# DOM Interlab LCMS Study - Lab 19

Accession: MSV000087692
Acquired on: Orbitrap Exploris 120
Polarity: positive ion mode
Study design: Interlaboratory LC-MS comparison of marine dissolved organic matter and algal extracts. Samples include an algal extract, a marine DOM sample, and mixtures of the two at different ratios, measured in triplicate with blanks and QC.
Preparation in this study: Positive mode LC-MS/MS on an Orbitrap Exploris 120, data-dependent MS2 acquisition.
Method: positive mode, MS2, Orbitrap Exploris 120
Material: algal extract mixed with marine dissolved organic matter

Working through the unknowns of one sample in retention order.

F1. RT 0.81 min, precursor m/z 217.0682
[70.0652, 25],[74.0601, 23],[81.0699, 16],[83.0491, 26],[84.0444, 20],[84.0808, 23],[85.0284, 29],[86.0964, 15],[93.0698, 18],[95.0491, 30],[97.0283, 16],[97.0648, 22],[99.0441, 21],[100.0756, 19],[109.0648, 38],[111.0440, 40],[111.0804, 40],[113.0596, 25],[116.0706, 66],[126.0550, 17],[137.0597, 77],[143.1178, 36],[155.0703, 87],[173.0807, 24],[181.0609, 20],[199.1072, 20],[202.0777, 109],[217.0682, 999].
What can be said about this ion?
By mass alone: 126.0550 C6H8NO2+, 93.0698 C7H9+, 84.0444 C4H6NO+, 74.0601 C3H8NO+, 70.0652 C4H8N+. No confident formula. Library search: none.

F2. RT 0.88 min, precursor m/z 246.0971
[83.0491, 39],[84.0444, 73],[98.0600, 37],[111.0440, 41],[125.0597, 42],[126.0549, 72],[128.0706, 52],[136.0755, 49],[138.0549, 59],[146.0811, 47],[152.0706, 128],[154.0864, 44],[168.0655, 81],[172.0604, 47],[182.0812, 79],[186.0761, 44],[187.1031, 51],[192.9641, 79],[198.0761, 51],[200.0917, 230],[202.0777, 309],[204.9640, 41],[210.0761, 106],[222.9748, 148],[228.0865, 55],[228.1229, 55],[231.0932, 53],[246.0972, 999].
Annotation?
Likely formula C10H15NO6 ([M+H]+, ion C10H16NO6+). Confidence 0.85.
Candidates for C10H15NO6 [M+H]+, with the chance of each: Mycosporine glycine, COC1=C(NCC(=O)O)CC(O)(CO)CC1=O: 0.27 | O=C(O)CCC(C(=O)O)N1CCCC1C(=O)O: 0.03 | none of these: 0.70
Peaks: 83.0491 C5H7O+ (loss of C5H9NO5) | 84.0444 C4H6NO+ (loss of C6H10O5) | 98.0600 C5H8NO+ (loss of C5H8O5) | 111.0440 C6H7O2+ (loss of C4H9NO4) | 125.0597 C7H9O2+ (loss of C3H7NO4) | 126.0549 C6H8NO2+ (loss of C4H8O4) | 128.0706 C6H10NO2+ (loss of C4H6O4) | 136.0755 C8H10NO+ (loss of C2H6O5) | 138.0549 C7H8NO2+ (loss of C3H8O4) | 146.0811 C6H12NO3+ (loss of C4H4O3) | 152.0706 C8H10NO2+ (loss of C2H6O4) | 154.0864 C8H12NO2+ (loss of C2H4O4) | 168.0655 C8H10NO3+ (loss of C2H6O3) | 172.0604 C7H10NO4+ (loss of C3H6O2) | 182.0812 C9H12NO3+ (loss of CH2O2 + H2O) | 186.0761 C8H12NO4+ (loss of C2H4O2) | 198.0761 C9H12NO4+ (loss of CH4O2) | 200.0917 C9H14NO4+ (loss of CH2O2) | 210.0761 C10H12NO4+ (loss of 2 H2O) | 228.0865 C10H14NO5+ (loss of H2O) | 246.0972 precursor

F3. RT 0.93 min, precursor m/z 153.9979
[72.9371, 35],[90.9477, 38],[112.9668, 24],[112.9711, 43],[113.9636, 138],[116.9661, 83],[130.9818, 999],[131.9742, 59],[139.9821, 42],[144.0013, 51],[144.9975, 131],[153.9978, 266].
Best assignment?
Reads as inorganic or metal-containing ion. Confidence 0.80.

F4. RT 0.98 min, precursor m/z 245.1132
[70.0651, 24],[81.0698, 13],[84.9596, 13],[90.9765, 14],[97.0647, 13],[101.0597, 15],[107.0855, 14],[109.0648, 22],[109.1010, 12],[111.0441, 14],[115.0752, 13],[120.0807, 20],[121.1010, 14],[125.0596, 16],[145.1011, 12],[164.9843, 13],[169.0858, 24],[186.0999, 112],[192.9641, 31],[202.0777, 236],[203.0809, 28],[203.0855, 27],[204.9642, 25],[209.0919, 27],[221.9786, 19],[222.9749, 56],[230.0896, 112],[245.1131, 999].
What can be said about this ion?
Ion formula C10H17N2O5+; adduct and structure open.

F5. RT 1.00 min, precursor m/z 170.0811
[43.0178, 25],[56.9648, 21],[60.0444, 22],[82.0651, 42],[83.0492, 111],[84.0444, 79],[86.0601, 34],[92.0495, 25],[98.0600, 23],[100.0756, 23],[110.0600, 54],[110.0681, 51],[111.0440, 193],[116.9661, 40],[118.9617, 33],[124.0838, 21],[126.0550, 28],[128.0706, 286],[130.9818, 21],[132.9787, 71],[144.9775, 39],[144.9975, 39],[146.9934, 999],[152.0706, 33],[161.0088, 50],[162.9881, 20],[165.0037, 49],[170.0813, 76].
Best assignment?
Ion formula C8H12NO3+; adduct and structure open. Much of the strong signal is not assigned to this ion.

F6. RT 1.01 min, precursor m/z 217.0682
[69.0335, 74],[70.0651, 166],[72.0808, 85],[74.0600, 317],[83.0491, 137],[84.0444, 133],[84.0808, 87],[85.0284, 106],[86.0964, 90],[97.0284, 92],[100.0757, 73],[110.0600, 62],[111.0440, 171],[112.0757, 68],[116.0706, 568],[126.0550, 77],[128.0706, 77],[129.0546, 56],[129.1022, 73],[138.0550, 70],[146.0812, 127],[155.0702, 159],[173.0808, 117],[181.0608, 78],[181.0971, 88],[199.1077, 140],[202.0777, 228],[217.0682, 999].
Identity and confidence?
By mass alone: 138.0550 C7H8NO2+, 126.0550 C6H8NO2+, 112.0757 C6H10NO+, 110.0600 C6H8NO+, 84.0444 C4H6NO+, 74.0600 C3H8NO+, 70.0651 C4H8N+. No confident formula. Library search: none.

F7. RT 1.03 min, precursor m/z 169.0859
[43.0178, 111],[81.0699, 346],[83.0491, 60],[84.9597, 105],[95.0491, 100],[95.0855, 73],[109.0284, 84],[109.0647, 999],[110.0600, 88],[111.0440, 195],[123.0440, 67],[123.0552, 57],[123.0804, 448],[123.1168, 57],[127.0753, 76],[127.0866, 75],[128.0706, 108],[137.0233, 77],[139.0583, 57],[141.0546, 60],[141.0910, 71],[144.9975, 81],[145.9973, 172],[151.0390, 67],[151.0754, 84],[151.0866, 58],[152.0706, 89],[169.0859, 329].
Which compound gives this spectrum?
Likely formula C9H12O3 ([M+H]+, ion C9H13O3+). Confidence 0.84.
Peaks: 43.0178 C2H3O+ (loss of C7H10O2) | 81.0699 C6H9+ (loss of C3H4O3) | 83.0491 C5H7O+ (loss of C4H6O2) | 95.0491 C6H7O+ (loss of C3H6O2) | 95.0855 C7H11+ (loss of C2H2O3) | 109.0284 C6H5O2+ (loss of C3H8O) | 109.0647 C7H9O+ (loss of C2H4O2) | 111.0440 C6H7O2+ (loss of C3H6O) | 123.0440 C7H7O2+ (loss of C2H6O) | 127.0753 C7H11O2+ (loss of C2H2O) | 141.0546 C7H9O3+ (loss of C2H4) | 141.0910 C8H13O2+ (loss of CO) | 151.0754 C9H11O2+ (loss of H2O) | 169.0859 precursor

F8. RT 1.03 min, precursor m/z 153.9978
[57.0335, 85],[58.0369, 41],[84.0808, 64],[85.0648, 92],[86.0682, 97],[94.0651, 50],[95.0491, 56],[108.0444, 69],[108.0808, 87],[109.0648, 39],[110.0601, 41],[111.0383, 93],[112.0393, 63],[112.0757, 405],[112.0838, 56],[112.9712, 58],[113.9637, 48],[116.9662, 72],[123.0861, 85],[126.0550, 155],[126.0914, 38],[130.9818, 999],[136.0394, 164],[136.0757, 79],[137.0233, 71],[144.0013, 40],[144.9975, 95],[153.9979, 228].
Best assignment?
Reads as inorganic or metal-containing ion. A better scan would help confirm this. Confidence 0.78.

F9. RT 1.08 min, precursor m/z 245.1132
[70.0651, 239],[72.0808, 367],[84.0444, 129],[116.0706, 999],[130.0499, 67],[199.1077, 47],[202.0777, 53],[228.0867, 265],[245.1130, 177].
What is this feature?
[M+H]+ of C10H16N2O5; best candidate, uncertain: gamma-Glutamylproline, NC(CCC(=O)N1CCCC1C(=O)O)C(=O)O. Class: Carboxylic acids and derivatives. Confidence 0.52.
Candidates for C10H16N2O5 [M+H]+, with the chance of each: gamma-Glutamylproline, NC(CCC(=O)N1CCCC1C(=O)O)C(=O)O: 0.52 | Glu-Pro, NC(CCC(=O)O)C(=O)N1CCCC1C(=O)O: 0.07 | none of these: 0.41
Peaks: 70.0651 C4H8N+ (loss of C6H9NO5) | 72.0808 C4H10N+ (loss of C6H7NO5) | 84.0444 C4H6NO+ (loss of C6H11NO4) | 116.0706 C5H10NO2+ (loss of C5H7NO3) | 130.0499 C5H8NO3+ (loss of C5H9NO2) | 199.1077 C9H15N2O3+ (loss of CH2O2) | 228.0867 C10H14NO5+ (loss of NH3) | 245.1130 precursor

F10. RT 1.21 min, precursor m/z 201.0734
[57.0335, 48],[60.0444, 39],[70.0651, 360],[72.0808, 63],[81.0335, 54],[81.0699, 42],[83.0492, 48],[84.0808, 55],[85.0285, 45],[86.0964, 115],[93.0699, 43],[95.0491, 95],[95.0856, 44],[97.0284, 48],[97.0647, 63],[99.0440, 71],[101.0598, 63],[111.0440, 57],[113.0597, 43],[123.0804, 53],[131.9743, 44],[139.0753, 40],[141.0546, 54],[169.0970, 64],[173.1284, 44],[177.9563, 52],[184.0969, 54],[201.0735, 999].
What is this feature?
By mass alone: 101.0598 C5H9O2+, 70.0651 C4H8N+, 60.0444 C2H6NO+, 57.0335 C3H5O+. No confident formula. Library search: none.

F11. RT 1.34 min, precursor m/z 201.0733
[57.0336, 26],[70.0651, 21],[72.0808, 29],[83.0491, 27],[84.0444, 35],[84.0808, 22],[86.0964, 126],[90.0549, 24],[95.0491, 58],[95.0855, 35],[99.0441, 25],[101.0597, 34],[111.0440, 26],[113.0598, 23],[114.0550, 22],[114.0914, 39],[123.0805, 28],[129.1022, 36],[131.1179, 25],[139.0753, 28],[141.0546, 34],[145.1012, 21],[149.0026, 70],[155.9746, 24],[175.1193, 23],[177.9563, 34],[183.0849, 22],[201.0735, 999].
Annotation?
By mass alone: 101.0597 C5H9O2+, 90.0549 C3H8NO2+, 84.0444 C4H6NO+, 70.0651 C4H8N+, 57.0336 C3H5O+. No confident formula. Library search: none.

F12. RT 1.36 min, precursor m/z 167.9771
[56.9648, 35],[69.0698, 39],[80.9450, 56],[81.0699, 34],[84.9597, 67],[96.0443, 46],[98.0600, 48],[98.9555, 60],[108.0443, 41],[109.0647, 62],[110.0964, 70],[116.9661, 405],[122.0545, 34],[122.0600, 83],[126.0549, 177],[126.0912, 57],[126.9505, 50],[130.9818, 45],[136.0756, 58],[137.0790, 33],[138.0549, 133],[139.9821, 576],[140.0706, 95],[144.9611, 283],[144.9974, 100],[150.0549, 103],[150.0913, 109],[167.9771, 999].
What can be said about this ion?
Reads as inorganic or metal-containing ion. A better scan would help confirm this. Confidence 0.78.

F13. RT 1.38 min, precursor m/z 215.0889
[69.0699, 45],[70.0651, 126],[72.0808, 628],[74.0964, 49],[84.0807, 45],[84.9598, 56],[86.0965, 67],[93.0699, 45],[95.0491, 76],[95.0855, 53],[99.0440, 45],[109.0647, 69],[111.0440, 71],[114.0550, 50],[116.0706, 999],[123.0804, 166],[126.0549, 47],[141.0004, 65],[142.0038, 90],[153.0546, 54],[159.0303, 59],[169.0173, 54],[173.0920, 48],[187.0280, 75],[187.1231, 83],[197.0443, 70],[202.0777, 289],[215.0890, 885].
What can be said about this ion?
By mass alone: 72.0808 C4H10N+, 70.0651 C4H8N+. No confident formula. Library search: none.

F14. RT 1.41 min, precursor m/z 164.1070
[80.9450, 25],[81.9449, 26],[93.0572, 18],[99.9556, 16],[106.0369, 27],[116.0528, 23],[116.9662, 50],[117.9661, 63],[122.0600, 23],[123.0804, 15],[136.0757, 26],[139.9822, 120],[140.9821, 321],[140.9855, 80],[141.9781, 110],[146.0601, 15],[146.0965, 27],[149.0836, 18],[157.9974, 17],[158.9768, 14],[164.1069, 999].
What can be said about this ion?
Tentative composition C10H14NO+.

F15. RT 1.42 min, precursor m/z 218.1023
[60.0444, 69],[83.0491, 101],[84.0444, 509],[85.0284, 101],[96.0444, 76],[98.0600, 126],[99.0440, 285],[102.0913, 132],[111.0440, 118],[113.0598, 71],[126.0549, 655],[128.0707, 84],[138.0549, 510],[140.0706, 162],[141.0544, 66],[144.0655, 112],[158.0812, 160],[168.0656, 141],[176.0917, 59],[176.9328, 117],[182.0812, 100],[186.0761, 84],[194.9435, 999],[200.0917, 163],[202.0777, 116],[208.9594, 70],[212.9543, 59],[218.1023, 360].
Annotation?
Ion formula C9H16NO5+; adduct and structure open. May be an in-source fragment. Confidence 1.00.
Peaks: 60.0444 C2H6NO+ (loss of C7H10O4) | 83.0491 C5H7O+ (loss of C4H9NO4) | 84.0444 C4H6NO+ (loss of C5H10O4) | 85.0284 C4H5O2+ (loss of C5H11NO3) | 96.0444 C5H6NO+ (loss of C4H10O4) | 98.0600 C5H8NO+ (loss of C4H8O4) | 99.0440 C5H7O2+ (loss of C4H9NO3) | 102.0913 C5H12NO+ (loss of C4H4O4) | 111.0440 C6H7O2+ (loss of C3H9NO3) | 113.0598 C6H9O2+ (loss of C3H7NO3) | 126.0549 C6H8NO2+ (loss of C3H8O3) | 128.0707 C6H10NO2+ (loss of C3H6O3) | 138.0549 C7H8NO2+ (loss of C2H8O3) | 140.0706 C7H10NO2+ (loss of C2H6O3) | 141.0544 C7H9O3+ (loss of C2H7NO2) | 144.0655 C6H10NO3+ (loss of C3H6O2) | 158.0812 C7H12NO3+ (loss of C2H4O2) | 168.0656 C8H10NO3+ (loss of CH6O2) | 176.0917 C7H14NO4+ (loss of C2H2O) | 182.0812 C9H12NO3+ (loss of 2 H2O) | 186.0761 C8H12NO4+ (loss of CH4O) | 200.0917 C9H14NO4+ (loss of H2O) | 218.1023 precursor
